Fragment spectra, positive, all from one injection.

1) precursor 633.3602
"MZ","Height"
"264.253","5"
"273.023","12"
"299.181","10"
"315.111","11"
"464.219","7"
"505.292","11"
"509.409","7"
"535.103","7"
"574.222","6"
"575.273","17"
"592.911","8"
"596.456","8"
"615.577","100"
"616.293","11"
Ion formula C30H53N2O12+; adduct and structure open. Another ion of the same compound would help confirm this. Some main peaks are unassigned, so the spectrum may be mixed. Retention time: 2.3 min.

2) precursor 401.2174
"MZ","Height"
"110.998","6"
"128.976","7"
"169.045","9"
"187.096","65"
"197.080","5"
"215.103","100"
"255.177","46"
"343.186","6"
Ion formula C20H33O8+; adduct and structure open. This scan alone may not settle the call. Retention time: 2.3 min.

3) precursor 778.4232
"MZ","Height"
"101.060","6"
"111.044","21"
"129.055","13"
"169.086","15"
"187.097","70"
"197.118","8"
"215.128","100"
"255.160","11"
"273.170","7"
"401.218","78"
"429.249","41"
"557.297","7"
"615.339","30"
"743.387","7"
Low-mass fragments fit 129.055 C6H9O3+, 111.044 C6H7O2+, 101.060 C5H9O2+. Formula: undetermined. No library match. Retention time: 2.4 min.

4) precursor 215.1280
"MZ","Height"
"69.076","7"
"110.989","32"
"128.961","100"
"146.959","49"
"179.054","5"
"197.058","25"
Ion formula C11H19O4+; adduct and structure open. This scan alone may not settle the call. Some main peaks are unassigned, so the spectrum may be mixed. Retention time: 2.4 min.

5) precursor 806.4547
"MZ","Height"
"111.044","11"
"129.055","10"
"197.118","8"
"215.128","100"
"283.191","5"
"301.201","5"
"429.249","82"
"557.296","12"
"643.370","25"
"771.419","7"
Ion C39H68NO16+, likely [M+NH4]+ of C39H64O16; structure open. Estimated probability 0.81. Retention time: 2.4 min.

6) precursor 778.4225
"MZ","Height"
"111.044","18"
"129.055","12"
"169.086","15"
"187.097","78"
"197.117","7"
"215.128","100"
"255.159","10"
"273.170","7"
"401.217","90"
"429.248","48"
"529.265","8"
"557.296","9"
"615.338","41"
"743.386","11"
Precursor loses H2O + NH3 to 743.386. Low-mass fragments fit 129.055 C6H9O3+, 111.044 C6H7O2+. Formula: undetermined. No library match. Retention time: 2.6 min.

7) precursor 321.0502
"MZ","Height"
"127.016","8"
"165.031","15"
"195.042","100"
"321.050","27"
Tentative formulas, best first: C8H19O9P2+ (score 0.78, explains 100%); C14H15ClNaO5+ (score 0.14, explains 100%). The first would be C8H18O9P2 as [M+H]+. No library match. Retention time: 2.6 min.

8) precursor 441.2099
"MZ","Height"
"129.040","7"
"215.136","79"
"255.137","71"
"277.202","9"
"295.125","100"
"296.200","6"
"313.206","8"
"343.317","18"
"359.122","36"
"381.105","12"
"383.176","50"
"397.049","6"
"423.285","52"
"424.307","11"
Best ion formula, uncertain: C20H34NaO9+. This scan alone may not settle the call. Retention time: 2.6 min.

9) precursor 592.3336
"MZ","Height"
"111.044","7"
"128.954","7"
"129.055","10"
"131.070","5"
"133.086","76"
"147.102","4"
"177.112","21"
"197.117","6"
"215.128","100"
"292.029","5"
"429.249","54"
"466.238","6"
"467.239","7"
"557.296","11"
Precursor loses H2O + NH3 to 557.296. Ion C28H50NO12+, likely [M+NH4]+ of C28H46O12; structure open. This scan alone may not settle the call. Estimated probability 0.87. Retention time: 2.6 min.
Chance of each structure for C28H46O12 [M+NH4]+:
CC(C)(COC(=O)CCCCC(=O)O)COC(=O)CCCCC(=O)OCC(C)(C)COC(=O)CCCCC(=O)O (in silico) (18%)
none of these (82%)

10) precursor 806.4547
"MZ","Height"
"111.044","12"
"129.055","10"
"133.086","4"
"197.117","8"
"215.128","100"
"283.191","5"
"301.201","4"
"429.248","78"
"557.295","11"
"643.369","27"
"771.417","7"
Ion C39H68NO16+, likely [M+NH4]+ of C39H64O16; structure open. Estimated probability 0.81. Retention time: 2.6 min.

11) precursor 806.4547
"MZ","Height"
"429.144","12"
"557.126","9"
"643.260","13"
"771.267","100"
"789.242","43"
Best ion formula, uncertain: C39H68NO16+. This scan alone may not settle the call. Some main peaks are unassigned, so the spectrum may be mixed. Retention time: 2.6 min.

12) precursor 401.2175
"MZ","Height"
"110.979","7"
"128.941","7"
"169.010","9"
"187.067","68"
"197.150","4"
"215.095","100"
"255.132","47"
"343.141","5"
Ion formula C20H33O8+; adduct and structure open. This scan alone may not settle the call. Some main peaks are unassigned, so the spectrum may be mixed. Retention time: 2.7 min.

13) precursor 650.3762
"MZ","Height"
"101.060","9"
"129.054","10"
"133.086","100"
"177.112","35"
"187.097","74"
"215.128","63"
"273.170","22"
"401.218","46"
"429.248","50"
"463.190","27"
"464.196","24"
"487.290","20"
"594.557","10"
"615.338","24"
Precursor loses H2O + NH3 to 615.338. Low-mass fragments fit 133.086 C6H13O3+, 101.060 C5H9O2+. Possible markers: 133.086 (polyethylene glycol unit). Formula: undetermined. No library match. Retention time: 2.7 min.

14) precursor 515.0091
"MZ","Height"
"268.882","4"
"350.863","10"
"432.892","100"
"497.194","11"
Reads as inorganic or metal-containing ion. Estimated probability 0.65. Retention time: 2.8 min.

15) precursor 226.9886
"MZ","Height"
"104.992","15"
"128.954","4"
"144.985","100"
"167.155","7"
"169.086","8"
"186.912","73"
Reads as inorganic or metal-containing ion. Estimated probability 0.80. Retention time: 2.8 min.

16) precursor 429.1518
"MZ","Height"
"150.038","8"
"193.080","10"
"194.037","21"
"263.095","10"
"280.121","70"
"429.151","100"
Tentatively CSc1ccccc1C(=N)N1CCN(CCc2cc3c(cc2Cl)NC(=O)C3)CC1 (C22H25ClN4OS, [M+H]+). Estimated probability 0.53. Retention time: 3.0 min.
Chance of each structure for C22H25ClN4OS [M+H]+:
CSc1ccccc1C(=N)N1CCN(CCc2cc3c(cc2Cl)NC(=O)C3)CC1 (53%)
N=C(c1ccccc1CS)N1CCN(CCc2cc3c(cc2Cl)NC(=O)C3)CC1 (4%)
CC(=NSc1ccccc1)N1CCN(CCc2cc3c(cc2Cl)NC(=O)C3)CC1 (3%)
none of these (40%)

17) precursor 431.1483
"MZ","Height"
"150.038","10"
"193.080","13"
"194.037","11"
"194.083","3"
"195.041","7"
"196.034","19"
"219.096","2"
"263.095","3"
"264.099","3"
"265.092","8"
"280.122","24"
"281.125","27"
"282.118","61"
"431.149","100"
Best ion formula, uncertain: C22H26ClN4OS+. The selected precursor is its M+2 isotope peak. Estimated probability 0.68. Retention time: 3.0 min.

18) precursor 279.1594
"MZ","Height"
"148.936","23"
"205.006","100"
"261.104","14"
Ion formula C16H23O4+; adduct and structure open. This scan alone may not settle the call. Some main peaks are unassigned, so the spectrum may be mixed. Retention time: 3.1 min.

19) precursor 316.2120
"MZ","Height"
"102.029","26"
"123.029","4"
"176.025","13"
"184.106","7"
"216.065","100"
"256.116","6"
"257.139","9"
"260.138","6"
Best ion formula, uncertain: C16H30NO5+. This scan alone may not settle the call. Some main peaks are unassigned, so the spectrum may be mixed. Retention time: 3.2 min.

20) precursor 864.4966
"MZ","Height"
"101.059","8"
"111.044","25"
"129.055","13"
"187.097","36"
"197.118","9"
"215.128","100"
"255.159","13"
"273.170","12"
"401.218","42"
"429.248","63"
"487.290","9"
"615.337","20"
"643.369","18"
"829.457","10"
Low-mass fragments fit 129.055 C6H9O3+, 111.044 C6H7O2+. Formula: undetermined. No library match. Retention time: 3.2 min.

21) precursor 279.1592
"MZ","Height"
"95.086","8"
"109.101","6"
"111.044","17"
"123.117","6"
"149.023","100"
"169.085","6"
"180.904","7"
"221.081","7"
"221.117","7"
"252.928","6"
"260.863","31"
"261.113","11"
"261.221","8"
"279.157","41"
Ion C16H23O4+, likely [M+H]+ of C16H22O4; structure open. Class: Benzene and substituted derivatives. Estimated probability 0.79. Retention time: 3.3 min.

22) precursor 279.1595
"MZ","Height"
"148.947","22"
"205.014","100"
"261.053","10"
Ion formula C16H23O4+; adduct and structure open. This scan alone may not settle the call. Some main peaks are unassigned, so the spectrum may be mixed. Retention time: 3.5 min.

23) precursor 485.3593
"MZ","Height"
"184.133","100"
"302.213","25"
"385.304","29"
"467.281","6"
Ion C26H49N2O6+, likely [M+H]+ of C26H48N2O6; structure open. This scan alone may not settle the call. Estimated probability 0.92. Retention time: 3.5 min.
Chance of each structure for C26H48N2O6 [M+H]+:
CC1(C)CC(OC(=O)CCC(=O)OC2CC(C)(C)N(CCO)C(C)(C)C2)CC(C)(C)N1CCO (44%)
CCON1C(C)(C)CC(OC(=O)CCC(=O)OC2CC(C)(C)N(OCC)C(C)(C)C2)CC1(C)C (5%)
none of these (51%)

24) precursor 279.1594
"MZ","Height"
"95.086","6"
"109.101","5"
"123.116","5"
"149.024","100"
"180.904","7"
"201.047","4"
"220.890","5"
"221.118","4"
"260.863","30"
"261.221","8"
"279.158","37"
Ion C16H23O4+, likely [M+H]+ of C16H22O4; structure open. Class: Benzene and substituted derivatives. Estimated probability 0.85. Retention time: 3.6 min.
Chance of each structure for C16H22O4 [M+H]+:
Dibutyl phthalate, CCCCOC(=O)c1ccccc1C(=O)OCCCC (30%)
MEHP, CCCCC(CC)COC(=O)c1ccccc1C(=O)O (11%)
Diisobutyl phthalate, CC(C)COC(=O)c1ccccc1C(=O)OCC(C)C (10%)
Octyl hydrogen phthalate, CCCCCCCCOC(=O)c1ccccc1C(=O)O (6%)
none of these (43%)

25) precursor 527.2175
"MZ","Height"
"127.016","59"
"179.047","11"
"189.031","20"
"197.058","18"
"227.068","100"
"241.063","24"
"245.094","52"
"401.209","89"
Ion C22H41O10P2+, likely [M+H]+ of C22H40O10P2; structure open. Estimated probability 0.81. Retention time: 3.9 min.
Chance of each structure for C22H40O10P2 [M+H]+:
COP(=O)(OC)OCC(CO)(CO)COP(=O)(OC)Oc1ccc(C(C)(C)C)cc1C(C)(C)C (in silico) (14%)
none of these (86%)

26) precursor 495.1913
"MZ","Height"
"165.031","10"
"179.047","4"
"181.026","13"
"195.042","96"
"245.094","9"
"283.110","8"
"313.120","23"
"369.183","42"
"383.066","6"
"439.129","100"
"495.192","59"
Precursor loses C4H8 to 439.129. Tentative formulas, best first: C21H37O9P2+ (score 0.78, explains 100%). The first would be C21H36O9P2 as [M+H]+. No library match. Retention time: 3.9 min.

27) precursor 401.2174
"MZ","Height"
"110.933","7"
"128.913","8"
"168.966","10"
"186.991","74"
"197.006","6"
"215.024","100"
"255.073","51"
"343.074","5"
Ion formula C20H33O8+; adduct and structure open. This scan alone may not settle the call. Some main peaks are unassigned, so the spectrum may be mixed. Retention time: 4.0 min.

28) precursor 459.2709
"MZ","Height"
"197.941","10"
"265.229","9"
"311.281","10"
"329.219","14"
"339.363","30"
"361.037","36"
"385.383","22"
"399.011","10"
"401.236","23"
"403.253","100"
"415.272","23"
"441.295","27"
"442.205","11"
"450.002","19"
Best ion formula, uncertain: C22H39N2O8+. Another ion of the same compound would help confirm this. Some main peaks are unassigned, so the spectrum may be mixed. Retention time: 4.0 min.

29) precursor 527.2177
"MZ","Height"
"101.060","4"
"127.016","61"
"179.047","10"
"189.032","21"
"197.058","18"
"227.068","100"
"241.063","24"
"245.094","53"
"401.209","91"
Ion C22H41O10P2+, likely [M+H]+ of C22H40O10P2; structure open. Estimated probability 0.81. Retention time: 4.0 min.
Chance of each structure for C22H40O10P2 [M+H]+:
COP(=O)(OC)OCC(CO)(CO)COP(=O)(OC)Oc1ccc(C(C)(C)C)cc1C(C)(C)C (in silico) (14%)
none of these (86%)

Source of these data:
Sample origin: Homo sapiens
Acquired on: LTQ Velos ETD
Material: blood plasma
Clinical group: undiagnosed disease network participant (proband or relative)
Method: LC-MS/MS lipidomics positive mode
Dataset: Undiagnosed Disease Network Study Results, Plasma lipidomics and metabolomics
